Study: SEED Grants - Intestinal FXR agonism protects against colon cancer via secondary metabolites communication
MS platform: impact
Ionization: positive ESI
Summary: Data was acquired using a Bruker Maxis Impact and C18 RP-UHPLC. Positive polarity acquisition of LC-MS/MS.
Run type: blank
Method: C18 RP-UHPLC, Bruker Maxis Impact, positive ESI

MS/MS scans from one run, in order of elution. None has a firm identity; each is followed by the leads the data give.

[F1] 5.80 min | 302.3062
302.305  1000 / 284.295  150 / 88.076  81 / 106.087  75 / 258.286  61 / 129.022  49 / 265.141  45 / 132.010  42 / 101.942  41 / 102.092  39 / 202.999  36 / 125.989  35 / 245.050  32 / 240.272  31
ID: Ion formula probably C18H40NO2+.

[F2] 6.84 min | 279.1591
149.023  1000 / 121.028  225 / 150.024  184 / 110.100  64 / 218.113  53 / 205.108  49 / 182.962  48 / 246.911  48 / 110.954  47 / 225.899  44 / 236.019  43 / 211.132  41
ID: Ion C16H23O4+, likely [M+H]+ of C16H22O4; structure open. Likely class: Benzene and substituted derivatives. Confidence 0.88.
Chance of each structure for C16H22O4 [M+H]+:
Dibutyl phthalate, CCCCOC(=O)c1ccccc1C(=O)OCCCC: 0.33
Diisobutyl phthalate, CC(C)COC(=O)c1ccccc1C(=O)OCC(C)C: 0.09
something else: 0.58
Fragment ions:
121.028 C7H5O2+
149.023 C8H5O3+
211.132 C12H19O3+ (loss of C4H4O)

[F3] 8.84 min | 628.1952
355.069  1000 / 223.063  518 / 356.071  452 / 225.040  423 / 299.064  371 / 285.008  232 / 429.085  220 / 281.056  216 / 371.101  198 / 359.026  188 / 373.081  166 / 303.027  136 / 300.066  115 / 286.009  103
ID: Likely siloxane background ion. Confidence 0.95.

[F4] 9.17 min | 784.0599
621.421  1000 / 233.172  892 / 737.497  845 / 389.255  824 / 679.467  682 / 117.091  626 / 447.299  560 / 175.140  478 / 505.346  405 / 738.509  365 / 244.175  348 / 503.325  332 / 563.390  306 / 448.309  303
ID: No confident formula. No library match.

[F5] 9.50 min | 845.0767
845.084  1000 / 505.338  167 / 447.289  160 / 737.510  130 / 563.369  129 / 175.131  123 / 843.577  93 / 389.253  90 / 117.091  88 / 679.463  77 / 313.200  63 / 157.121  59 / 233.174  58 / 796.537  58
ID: No confident formula. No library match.

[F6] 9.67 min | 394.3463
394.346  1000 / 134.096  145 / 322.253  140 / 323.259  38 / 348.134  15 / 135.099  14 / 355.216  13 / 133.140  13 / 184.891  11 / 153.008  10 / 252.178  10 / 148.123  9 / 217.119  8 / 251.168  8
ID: [M+H]+ of C28H43N; probably DODPA, CC(C)(C)CC(C)(C)c1ccc(Nc2ccc(C(C)(C)CC(C)(C)C)cc2)cc1 or a near isomer. Likely class: Benzene and substituted derivatives. This scan alone may not settle the call. Confidence 0.74.
Chance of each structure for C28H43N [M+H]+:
DODPA, CC(C)(C)CC(C)(C)c1ccc(Nc2ccc(C(C)(C)CC(C)(C)C)cc2)cc1: 0.43
CCCCCC(C)(C)c1ccc(Nc2ccc(C(C)(C)CCCCC)cc2)cc1: 0.09
CCCC(C)C(C)(C)c1ccc(Nc2ccc(C(C)(C)C(C)CCC)cc2)cc1: 0.03
something else: 0.45
Fragment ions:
134.096 C9H12N+
322.253 C23H32N+ (loss of C5H12)
394.346 C28H44N+ (precursor)

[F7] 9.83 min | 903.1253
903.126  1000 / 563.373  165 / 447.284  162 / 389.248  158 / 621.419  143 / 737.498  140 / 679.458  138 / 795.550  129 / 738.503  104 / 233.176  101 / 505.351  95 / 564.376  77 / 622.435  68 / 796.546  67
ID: No confident formula. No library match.

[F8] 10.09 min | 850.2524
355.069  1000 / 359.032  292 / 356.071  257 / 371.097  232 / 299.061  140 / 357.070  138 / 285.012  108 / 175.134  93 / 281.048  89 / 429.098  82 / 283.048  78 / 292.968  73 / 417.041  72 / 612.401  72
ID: Likely siloxane background ion. This scan alone may not settle the call. Confidence 0.93.

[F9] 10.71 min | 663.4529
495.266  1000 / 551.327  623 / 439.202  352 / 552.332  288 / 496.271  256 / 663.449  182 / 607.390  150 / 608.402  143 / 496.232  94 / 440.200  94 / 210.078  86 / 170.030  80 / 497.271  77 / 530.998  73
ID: [M+H]+ of C42H63O4P, probably Tris(2,4-di-tert-butylphenyl)phosphate, CC(C)(C)c1ccc(OP(=O)(Oc2ccc(C(C)(C)C)cc2C(C)(C)C)Oc2ccc(C(C)(C)C)cc2C(C)(C)C)c(C(C)(C)C)c1. Likely class: Organic phosphoric acids and derivatives. Confidence 0.81.
Chance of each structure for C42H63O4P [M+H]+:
Tris(2,4-di-tert-butylphenyl)phosphate, CC(C)(C)c1ccc(OP(=O)(Oc2ccc(C(C)(C)C)cc2C(C)(C)C)Oc2ccc(C(C)(C)C)cc2C(C)(C)C)c(C(C)(C)C)c1: 0.81
something else: 0.19
Fragment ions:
439.202 C26H32O4P+
495.266 C30H40O4P+
551.327 C34H48O4P+
607.390 C38H56O4P+ (loss of C4H8)
663.449 C42H64O4P+ (precursor)

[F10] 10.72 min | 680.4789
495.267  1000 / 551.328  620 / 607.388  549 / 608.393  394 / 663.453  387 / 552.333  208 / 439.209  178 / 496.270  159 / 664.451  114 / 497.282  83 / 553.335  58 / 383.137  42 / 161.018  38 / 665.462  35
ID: [M+NH4]+ of C42H63O4P, probably Tris(2,4-di-tert-butylphenyl)phosphate, CC(C)(C)c1ccc(OP(=O)(Oc2ccc(C(C)(C)C)cc2C(C)(C)C)Oc2ccc(C(C)(C)C)cc2C(C)(C)C)c(C(C)(C)C)c1. Likely class: Organic phosphoric acids and derivatives. Confidence 0.79.
Chance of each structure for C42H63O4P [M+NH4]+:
Tris(2,4-di-tert-butylphenyl)phosphate, CC(C)(C)c1ccc(OP(=O)(Oc2ccc(C(C)(C)C)cc2C(C)(C)C)Oc2ccc(C(C)(C)C)cc2C(C)(C)C)c(C(C)(C)C)c1: 0.79
something else: 0.21
Fragment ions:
495.267 C30H40O4P+
497.282 C30H42O4P+
551.328 C34H48O4P+
607.388 C38H56O4P+ (loss of C4H11N)
663.453 C42H64O4P+ (loss of NH3)
664.451 C41H63NO4P+ (loss of CH4)

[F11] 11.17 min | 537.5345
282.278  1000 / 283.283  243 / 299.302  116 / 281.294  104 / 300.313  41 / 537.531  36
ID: Ion C34H69N2O2+, likely [M+H]+ of C34H68N2O2; structure open. This scan alone may not settle the call. Confidence 0.93.
Chance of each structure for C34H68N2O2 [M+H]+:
N-[2-(hexadecanoylamino)ethyl]hexadecanamide, CCCCCCCCCCCCCCCC(=O)NCCNC(=O)CCCCCCCCCCCCCCC: 0.45
something else: 0.55
Fragment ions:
281.294 C18H37N2+
282.278 C18H36NO+
537.531 C34H69N2O2+ (precursor)

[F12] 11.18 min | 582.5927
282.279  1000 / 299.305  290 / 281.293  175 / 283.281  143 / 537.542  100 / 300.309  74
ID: [M+NH4]+ of C36H72N2O2; probably N-[2-(hexadecanoylamino)ethyl]octadecanamide, CCCCCCCCCCCCCCCCCC(=O)NCCNC(=O)CCCCCCCCCCCCCCC or a near isomer. Confidence 0.70.
Chance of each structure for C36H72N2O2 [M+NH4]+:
N-[2-(hexadecanoylamino)ethyl]octadecanamide, CCCCCCCCCCCCCCCCCC(=O)NCCNC(=O)CCCCCCCCCCCCCCC: 0.70
something else: 0.30
Fragment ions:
281.293 C18H37N2+
282.279 C18H36NO+
299.305 C18H39N2O+

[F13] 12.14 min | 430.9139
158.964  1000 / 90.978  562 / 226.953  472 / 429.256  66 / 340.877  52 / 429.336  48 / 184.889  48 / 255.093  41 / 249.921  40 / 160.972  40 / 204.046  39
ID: Probably not a sample metabolite as such: salt cluster ion, C6H6O12Na7+. Confidence 0.84.

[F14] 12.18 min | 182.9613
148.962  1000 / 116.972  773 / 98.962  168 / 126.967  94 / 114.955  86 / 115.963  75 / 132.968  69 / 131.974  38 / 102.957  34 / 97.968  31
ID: Likely inorganic or metal-containing ion. Confidence 0.80.

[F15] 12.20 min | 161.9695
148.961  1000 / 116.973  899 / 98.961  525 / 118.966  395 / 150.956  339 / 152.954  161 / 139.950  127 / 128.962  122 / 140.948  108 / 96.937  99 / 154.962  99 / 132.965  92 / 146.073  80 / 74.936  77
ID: Likely inorganic or metal-containing ion. Confidence 0.80.

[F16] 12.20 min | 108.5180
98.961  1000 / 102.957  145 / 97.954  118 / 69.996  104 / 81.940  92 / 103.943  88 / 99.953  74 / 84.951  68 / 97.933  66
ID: Likely inorganic or metal-containing ion. Confidence 0.80.

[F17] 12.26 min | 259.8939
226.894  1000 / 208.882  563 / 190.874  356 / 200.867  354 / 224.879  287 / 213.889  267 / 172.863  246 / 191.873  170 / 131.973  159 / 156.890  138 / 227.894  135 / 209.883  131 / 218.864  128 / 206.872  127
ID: Likely inorganic or metal-containing ion. Confidence 0.80.

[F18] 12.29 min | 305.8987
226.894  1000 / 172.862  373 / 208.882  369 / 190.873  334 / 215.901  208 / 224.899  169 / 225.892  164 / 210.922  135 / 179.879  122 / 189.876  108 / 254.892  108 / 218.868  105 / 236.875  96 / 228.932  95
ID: Likely inorganic or metal-containing ion. Confidence 0.80.

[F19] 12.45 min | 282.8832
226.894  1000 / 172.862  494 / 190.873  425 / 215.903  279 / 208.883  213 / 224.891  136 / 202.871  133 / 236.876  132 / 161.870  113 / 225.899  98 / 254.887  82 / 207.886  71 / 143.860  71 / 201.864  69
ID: Likely inorganic or metal-containing ion. Confidence 0.80.

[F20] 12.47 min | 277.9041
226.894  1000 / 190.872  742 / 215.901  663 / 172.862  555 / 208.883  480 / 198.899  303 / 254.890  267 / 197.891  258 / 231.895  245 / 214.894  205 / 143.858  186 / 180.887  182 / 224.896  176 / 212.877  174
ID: Likely inorganic or metal-containing ion. Confidence 0.80.

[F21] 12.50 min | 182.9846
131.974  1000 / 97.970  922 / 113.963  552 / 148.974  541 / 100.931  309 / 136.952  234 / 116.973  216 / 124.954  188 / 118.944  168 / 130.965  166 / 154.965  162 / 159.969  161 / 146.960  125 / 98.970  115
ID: Likely inorganic or metal-containing ion. Confidence 0.80.

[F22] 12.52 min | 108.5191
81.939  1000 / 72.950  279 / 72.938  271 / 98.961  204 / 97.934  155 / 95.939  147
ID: Likely inorganic or metal-containing ion. This scan alone may not settle the call. Confidence 0.77.
